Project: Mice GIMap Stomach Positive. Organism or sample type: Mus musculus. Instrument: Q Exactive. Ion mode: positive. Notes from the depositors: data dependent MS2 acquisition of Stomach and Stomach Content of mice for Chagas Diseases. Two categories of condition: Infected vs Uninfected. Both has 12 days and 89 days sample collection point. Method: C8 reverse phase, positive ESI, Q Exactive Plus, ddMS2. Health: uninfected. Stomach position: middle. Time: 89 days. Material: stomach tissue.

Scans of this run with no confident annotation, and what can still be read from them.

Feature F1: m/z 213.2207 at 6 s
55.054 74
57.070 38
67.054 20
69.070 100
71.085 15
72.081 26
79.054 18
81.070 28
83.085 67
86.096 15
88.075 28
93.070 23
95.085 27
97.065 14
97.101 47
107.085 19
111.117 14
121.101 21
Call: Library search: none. No formula scored well. Fragments with one fitting formula: 111.117 C8H15+, 97.101 C7H13+, 83.085 C6H11+, 71.085 C5H11+, 69.070 C5H9+, 57.070 C4H9+, 55.054 C4H7+.

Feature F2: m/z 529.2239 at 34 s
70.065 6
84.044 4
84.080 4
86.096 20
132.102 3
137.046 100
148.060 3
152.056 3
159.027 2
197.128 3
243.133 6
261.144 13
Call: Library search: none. Candidate ion formulas, none certain: C21H33N6O10+ (100% of fragment height). Fragments with one fitting formula: 137.046 C5H5N4O+, 86.096 C5H12N+, 70.065 C4H8N+. Possible markers: 86.096 (leucine or isoleucine immonium).

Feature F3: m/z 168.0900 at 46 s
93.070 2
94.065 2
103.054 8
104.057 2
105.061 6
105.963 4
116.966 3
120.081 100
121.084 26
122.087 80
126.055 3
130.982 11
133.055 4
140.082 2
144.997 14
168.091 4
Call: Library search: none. No formula scored well. Fragments with one fitting formula: 120.081 C8H10N+, 103.054 C8H7+. Possible markers: 120.081 (phenylalanine immonium).

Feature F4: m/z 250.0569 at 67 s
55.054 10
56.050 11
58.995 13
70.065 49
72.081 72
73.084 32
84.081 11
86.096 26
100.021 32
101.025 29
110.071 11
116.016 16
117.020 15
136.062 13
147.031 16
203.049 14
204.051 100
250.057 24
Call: Ion C8H13N2O5S+, likely [M+H]+ of C8H12N2O5S; structure open. What was isolated is the M+1 isotope of that ion.

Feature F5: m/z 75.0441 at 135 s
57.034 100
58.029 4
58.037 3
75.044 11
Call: Ion C3H7O2+, likely [M+H]+ of C3H6O2; structure open.
Possible structures (probability): propionate, CCC(=O)O as [M+H]+ 21% | Reuterin, O=CCCO as [M+H]+ 13% | Hydroxyacetone, CC(=O)CO as [M+H]+ 11% | Glycerol, OCC(O)CO as [M+H-H2O]+ 5% | none of these 50%
Fragment ions: 57.034 C3H5O+ (loss of H2O) | 75.044 C3H7O2+ precursor

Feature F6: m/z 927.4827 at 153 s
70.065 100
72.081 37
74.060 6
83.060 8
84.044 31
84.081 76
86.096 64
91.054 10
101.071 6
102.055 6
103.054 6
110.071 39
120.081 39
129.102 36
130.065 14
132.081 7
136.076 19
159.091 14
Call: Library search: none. No formula scored well. Fragments with one fitting formula: 159.091 C10H11N2+, 136.076 C8H10NO+, 132.081 C9H10N+, 130.065 C9H8N+, 129.102 C6H13N2O+, 120.081 C8H10N+, 110.071 C5H8N3+, 103.054 C8H7+, 102.055 C4H8NO2+, 101.071 C4H9N2O+, 91.054 C7H7+, 86.096 C5H12N+, 84.081 C5H10N+, 84.044 C4H6NO+, 83.060 C4H7N2+, 74.060 C3H8NO+, 72.081 C4H10N+, 70.065 C4H8N+. Possible markers: 136.076 (tyrosine immonium), 120.081 (phenylalanine immonium), 110.071 (histidine immonium).

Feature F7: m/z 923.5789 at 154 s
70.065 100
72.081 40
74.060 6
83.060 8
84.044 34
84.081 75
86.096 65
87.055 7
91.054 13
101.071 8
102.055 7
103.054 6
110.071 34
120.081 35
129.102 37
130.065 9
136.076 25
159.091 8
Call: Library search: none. No formula scored well. Fragments with one fitting formula: 159.091 C10H11N2+, 136.076 C8H10NO+, 130.065 C9H8N+, 129.102 C6H13N2O+, 120.081 C8H10N+, 110.071 C5H8N3+, 103.054 C8H7+, 102.055 C4H8NO2+, 101.071 C4H9N2O+, 91.054 C7H7+, 87.055 C3H7N2O+, 86.096 C5H12N+, 84.081 C5H10N+, 84.044 C4H6NO+, 83.060 C4H7N2+, 74.060 C3H8NO+, 72.081 C4H10N+, 70.065 C4H8N+. Possible markers: 136.076 (tyrosine immonium), 120.081 (phenylalanine immonium), 110.071 (histidine immonium).

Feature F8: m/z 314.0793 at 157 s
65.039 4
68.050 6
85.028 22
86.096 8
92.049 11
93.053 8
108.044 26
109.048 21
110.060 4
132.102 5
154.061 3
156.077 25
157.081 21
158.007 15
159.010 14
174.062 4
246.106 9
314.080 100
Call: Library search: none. No formula scored well. Fragments with one fitting formula: 156.077 C6H10N3O2+, 154.061 C6H8N3O2+, 132.102 C6H14NO2+, 110.060 C6H8NO+, 108.044 C6H6NO+, 92.049 C6H6N+, 86.096 C5H12N+, 85.028 C4H5O2+, 68.050 C4H6N+, 65.039 C5H5+. Possible markers: 86.096 (leucine or isoleucine immonium).

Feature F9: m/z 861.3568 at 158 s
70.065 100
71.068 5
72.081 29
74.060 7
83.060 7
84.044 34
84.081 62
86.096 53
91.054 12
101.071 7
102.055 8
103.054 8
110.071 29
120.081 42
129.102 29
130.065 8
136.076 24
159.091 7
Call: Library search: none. No formula scored well. Fragments with one fitting formula: 159.091 C10H11N2+, 136.076 C8H10NO+, 130.065 C9H8N+, 129.102 C6H13N2O+, 120.081 C8H10N+, 110.071 C5H8N3+, 103.054 C8H7+, 102.055 C4H8NO2+, 101.071 C4H9N2O+, 91.054 C7H7+, 86.096 C5H12N+, 84.081 C5H10N+, 84.044 C4H6NO+, 83.060 C4H7N2+, 74.060 C3H8NO+, 72.081 C4H10N+, 70.065 C4H8N+. Possible markers: 136.076 (tyrosine immonium), 120.081 (phenylalanine immonium), 110.071 (histidine immonium).

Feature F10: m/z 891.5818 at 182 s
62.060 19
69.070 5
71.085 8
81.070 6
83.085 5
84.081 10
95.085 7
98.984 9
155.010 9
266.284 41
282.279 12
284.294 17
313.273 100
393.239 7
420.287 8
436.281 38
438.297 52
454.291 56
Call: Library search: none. No formula scored well. Fragments with one fitting formula: 95.085 C7H11+, 84.081 C5H10N+, 83.085 C6H11+, 81.070 C6H9+, 71.085 C5H11+, 69.070 C5H9+, 62.060 C2H8NO+.
